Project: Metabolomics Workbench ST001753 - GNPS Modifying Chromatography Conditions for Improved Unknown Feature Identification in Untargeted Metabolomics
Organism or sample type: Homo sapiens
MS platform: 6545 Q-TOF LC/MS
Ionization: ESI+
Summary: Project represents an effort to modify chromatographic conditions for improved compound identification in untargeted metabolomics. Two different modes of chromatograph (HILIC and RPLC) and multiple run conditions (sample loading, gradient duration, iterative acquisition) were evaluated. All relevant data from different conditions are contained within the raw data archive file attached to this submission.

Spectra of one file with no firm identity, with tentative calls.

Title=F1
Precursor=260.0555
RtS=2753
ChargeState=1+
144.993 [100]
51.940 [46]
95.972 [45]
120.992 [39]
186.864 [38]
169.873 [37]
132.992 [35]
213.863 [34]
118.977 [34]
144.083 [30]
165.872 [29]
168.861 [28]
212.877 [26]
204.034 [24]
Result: Formula: undetermined. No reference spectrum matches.

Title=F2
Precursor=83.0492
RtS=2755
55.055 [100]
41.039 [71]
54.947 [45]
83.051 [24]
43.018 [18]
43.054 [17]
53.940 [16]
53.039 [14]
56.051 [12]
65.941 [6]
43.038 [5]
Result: Likely formula C5H6O ([M+H]+, ion C5H7O+). Estimated probability 0.82.
Peaks:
- 41.039: C3H5+ (C2H2O lost)
- 43.018: C2H3O+ (C3H4 lost)
- 53.039: C4H5+ (CH2O lost)
- 55.055: C4H7+ (CO lost)

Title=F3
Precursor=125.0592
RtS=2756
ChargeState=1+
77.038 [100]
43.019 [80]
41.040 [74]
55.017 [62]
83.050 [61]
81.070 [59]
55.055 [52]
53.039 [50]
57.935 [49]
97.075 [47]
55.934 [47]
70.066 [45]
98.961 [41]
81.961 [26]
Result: Losses from the precursor: CO2 to 81.070. Small ions: 81.070 C6H9+, 77.038 C6H5+, 55.055 C4H7+, 55.017 C3H3O+, 53.039 C4H5+, 43.019 C2H3O+, 41.040 C3H5+. Formula: undetermined. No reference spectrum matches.

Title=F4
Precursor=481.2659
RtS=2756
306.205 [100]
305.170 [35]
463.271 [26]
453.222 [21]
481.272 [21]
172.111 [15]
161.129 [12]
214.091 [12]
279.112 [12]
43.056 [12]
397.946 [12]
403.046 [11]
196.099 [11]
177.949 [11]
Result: Formula: undetermined. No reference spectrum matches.

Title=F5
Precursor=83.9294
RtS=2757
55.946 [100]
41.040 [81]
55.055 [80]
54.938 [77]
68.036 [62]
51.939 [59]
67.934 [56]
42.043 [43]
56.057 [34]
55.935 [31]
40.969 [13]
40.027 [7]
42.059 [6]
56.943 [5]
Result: Losses from the precursor: CO to 55.935. Formula: undetermined. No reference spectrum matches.

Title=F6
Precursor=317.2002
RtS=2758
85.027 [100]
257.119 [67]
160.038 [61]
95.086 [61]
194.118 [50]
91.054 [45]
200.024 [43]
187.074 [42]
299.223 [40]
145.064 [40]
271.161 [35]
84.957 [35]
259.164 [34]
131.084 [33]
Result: Small ions: 95.086 C7H11+, 91.054 C7H7+. Formula: undetermined. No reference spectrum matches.

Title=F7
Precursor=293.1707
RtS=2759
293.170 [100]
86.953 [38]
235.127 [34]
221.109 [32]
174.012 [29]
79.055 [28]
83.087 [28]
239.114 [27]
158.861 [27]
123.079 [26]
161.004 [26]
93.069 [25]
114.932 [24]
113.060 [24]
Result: Small ions: 113.060 C6H9O2+, 79.055 C6H7+. Formula: undetermined. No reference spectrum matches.

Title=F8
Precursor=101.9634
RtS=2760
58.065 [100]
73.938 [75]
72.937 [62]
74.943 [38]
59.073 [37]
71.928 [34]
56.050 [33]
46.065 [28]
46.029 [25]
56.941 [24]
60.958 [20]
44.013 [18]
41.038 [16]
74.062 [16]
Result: Losses from the precursor: CH3NO to 56.941. Formula: undetermined. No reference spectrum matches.

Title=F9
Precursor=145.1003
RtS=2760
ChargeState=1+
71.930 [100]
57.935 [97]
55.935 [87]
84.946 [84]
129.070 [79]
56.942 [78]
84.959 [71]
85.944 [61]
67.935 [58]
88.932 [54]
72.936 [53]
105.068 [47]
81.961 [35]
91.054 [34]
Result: Best ion formula, uncertain: C11H13+. This spectrum alone may not be enough to confirm it. Much of the strong signal is not assigned to this ion.

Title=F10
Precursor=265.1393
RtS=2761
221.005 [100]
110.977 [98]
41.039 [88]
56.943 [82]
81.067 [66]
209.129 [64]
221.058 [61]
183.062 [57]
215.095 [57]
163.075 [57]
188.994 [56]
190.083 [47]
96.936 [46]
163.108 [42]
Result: Small ions: 41.039 C3H5+. Formula: undetermined. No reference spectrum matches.

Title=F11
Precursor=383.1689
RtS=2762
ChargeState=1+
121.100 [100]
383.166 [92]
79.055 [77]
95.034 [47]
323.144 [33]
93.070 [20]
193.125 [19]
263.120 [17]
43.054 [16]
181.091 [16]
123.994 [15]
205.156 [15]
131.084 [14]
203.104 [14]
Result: Losses from the precursor: C6H12O6 to 203.104. Small ions: 95.034 C3H3N4+, 93.070 C7H9+, 79.055 C6H7+, 43.054 C3H7+. Formula: undetermined. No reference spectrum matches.

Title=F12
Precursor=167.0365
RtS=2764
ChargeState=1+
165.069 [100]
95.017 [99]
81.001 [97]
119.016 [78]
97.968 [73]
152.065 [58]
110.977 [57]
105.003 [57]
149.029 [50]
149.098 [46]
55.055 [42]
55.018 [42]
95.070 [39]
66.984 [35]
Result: Small ions: 55.055 C4H7+. Formula: undetermined. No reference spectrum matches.

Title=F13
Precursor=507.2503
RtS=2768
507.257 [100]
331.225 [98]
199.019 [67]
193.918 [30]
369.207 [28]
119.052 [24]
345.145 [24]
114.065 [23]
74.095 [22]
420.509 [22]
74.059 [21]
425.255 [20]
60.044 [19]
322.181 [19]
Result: Small ions: 114.065 C4H8N3O+, 74.059 C3H8NO+, 60.044 C2H6NO+. Formula: undetermined. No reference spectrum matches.

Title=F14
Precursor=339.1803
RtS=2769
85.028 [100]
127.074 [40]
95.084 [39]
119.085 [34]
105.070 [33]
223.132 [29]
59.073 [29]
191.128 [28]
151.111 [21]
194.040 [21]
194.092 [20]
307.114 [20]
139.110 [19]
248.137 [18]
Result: Small ions: 119.085 C9H11+, 105.070 C8H9+, 85.028 C4H5O2+. Formula: undetermined. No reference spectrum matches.

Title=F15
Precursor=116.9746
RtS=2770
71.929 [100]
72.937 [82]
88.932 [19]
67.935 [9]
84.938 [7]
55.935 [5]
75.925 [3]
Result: Reads as inorganic or metal-containing ion. Estimated probability 0.80.

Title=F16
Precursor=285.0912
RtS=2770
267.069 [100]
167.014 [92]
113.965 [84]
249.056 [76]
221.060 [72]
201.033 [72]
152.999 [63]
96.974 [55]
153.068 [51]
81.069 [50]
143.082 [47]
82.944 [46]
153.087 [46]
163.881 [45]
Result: Small ions: 81.069 C6H9+. Formula: undetermined. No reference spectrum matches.

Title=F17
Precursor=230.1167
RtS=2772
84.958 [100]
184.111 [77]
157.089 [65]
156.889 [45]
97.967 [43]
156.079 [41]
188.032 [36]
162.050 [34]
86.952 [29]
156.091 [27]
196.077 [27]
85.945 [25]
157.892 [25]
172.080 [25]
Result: Best ion formula, uncertain: C14H16NO2+. Much of the strong signal is not assigned to this ion.

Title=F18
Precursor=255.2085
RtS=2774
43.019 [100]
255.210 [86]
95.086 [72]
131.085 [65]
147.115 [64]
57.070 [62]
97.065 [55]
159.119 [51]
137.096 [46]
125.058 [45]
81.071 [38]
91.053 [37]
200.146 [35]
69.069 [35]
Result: Small ions: 131.085 C10H11+, 95.086 C7H11+, 81.071 C6H9+, 69.069 C5H9+, 57.070 C4H9+, 43.019 C2H3O+. Ranked ion formulas (unconfirmed): C14H27N2O2+, score 0.10. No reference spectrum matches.

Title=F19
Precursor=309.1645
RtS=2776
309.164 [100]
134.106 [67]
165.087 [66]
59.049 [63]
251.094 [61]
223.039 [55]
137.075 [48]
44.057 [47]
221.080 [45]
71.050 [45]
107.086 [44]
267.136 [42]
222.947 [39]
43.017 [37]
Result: Small ions: 107.086 C8H11+, 59.049 C3H7O+, 43.017 C2H3O+. Formula: undetermined. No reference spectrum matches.

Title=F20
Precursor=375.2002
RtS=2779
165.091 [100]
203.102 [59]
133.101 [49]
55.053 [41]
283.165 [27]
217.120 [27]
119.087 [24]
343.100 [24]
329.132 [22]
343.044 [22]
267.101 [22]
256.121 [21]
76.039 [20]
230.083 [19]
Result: Small ions: 133.101 C10H13+, 76.039 C2H6NO2+, 55.053 C4H7+. Formula: undetermined. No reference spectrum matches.

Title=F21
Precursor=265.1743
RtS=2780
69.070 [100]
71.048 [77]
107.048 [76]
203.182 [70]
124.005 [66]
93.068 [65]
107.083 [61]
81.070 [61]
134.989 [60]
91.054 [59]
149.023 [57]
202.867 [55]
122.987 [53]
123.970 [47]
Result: Small ions: 91.054 C7H7+, 81.070 C6H9+, 69.070 C5H9+. Formula: undetermined. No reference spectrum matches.

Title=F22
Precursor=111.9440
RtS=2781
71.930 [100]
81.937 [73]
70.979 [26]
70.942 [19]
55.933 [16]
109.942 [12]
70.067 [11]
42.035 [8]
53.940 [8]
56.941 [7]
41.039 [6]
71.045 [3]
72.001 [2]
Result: Reads as inorganic or metal-containing ion. Estimated probability 0.80.

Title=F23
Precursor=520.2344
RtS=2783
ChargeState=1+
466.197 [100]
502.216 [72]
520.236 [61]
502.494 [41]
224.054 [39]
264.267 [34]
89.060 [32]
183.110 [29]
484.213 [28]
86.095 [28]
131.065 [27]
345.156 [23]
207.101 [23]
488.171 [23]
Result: Losses from the precursor: 2 H2O to 484.213. Small ions: 89.060 C4H9O2+, 86.095 C5H12N+. Formula: undetermined. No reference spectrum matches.

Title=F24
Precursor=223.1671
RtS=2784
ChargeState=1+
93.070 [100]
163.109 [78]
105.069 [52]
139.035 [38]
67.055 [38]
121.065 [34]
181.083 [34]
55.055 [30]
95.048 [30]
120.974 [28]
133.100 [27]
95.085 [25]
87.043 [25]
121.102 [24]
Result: Small ions: 95.085 C7H11+, 87.043 C4H7O2+, 55.055 C4H7+. Formula: undetermined. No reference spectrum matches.

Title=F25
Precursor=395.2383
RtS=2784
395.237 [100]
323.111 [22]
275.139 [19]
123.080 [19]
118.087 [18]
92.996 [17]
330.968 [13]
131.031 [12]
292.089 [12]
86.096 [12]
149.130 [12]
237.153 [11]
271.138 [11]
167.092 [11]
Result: Small ions: 118.087 C5H12NO2+, 86.096 C5H12N+. Formula: undetermined. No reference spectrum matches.

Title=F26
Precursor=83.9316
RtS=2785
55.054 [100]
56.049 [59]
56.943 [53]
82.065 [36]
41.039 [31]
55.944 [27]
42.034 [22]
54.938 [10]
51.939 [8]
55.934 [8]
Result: Formula: undetermined. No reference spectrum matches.

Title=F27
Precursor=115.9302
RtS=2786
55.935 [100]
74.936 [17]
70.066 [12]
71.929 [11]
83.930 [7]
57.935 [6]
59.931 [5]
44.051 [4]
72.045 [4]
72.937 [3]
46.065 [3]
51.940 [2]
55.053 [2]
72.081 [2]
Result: Reads as inorganic or metal-containing ion. Estimated probability 0.80.

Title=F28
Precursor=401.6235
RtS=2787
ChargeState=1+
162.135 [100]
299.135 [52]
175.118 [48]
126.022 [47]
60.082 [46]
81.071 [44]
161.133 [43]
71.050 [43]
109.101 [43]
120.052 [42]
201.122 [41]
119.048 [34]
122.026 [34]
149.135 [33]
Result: Small ions: 161.133 C12H17+, 109.101 C8H13+, 71.050 C4H7O+. Formula: undetermined. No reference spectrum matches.

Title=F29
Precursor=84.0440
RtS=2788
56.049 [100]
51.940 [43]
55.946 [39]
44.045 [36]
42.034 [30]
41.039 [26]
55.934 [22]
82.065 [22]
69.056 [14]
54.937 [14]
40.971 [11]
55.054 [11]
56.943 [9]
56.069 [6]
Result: Best ion formula, uncertain: C4H6NO+. This spectrum alone may not be enough to confirm it.
